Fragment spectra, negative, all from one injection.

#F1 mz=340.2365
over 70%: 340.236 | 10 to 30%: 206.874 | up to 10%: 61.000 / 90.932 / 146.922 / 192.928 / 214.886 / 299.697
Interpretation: Composition C23H31O2-; not identified further. The selected precursor is its M+1 isotope peak. RT = 6.7 min CE 21.5.

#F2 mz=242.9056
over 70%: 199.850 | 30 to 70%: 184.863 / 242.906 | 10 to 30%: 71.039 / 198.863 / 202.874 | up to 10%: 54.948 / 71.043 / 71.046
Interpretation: Likely inorganic or metal-containing ion. RT = 6.7 min CE 21.5.

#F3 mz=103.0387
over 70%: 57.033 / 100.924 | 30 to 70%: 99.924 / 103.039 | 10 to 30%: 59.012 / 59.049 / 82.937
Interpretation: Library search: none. Formula: undetermined. Losses from the precursor: CH2O2 to 57.033. The spectrum may be mixed. RT = 6.7 min CE 21.5.

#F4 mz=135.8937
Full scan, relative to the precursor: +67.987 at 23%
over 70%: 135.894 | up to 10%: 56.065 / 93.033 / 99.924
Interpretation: Likely inorganic or metal-containing ion. A better scan would help confirm this. RT = 6.7 min CE 21.5.

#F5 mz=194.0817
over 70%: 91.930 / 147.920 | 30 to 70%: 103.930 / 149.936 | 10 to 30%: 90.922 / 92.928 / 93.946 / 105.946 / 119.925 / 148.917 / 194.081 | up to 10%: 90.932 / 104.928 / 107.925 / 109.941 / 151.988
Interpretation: Likely inorganic or metal-containing ion. The spectrum may be mixed. RT = 6.6 min CE 21.5.

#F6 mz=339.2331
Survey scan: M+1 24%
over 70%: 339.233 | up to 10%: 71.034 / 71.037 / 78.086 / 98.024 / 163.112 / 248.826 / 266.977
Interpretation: Composition C23H31O2-; not identified further. A better scan would help confirm this. RT = 6.7 min CE 21.5.

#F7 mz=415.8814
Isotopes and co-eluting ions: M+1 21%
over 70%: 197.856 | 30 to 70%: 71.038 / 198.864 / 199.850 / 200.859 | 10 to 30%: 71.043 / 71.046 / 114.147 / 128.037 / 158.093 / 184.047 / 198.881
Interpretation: Likely inorganic or metal-containing ion. RT = 6.6 min CE 21.5.

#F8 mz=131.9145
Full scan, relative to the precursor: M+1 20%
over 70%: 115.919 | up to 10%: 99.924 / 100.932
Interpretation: Likely inorganic or metal-containing ion. A better scan would help confirm this. RT = 6.6 min CE 21.5.

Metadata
Organism or sample type: Solanum lycopersicum
Acquired on: Thermo Q Exactive Plus Orbitrap
Material: roots
Strain: Moneymaker
Extract: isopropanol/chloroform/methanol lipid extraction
Method: C30 reversed phase, negative mode
Treatment: control (no waterlogging)
Sample: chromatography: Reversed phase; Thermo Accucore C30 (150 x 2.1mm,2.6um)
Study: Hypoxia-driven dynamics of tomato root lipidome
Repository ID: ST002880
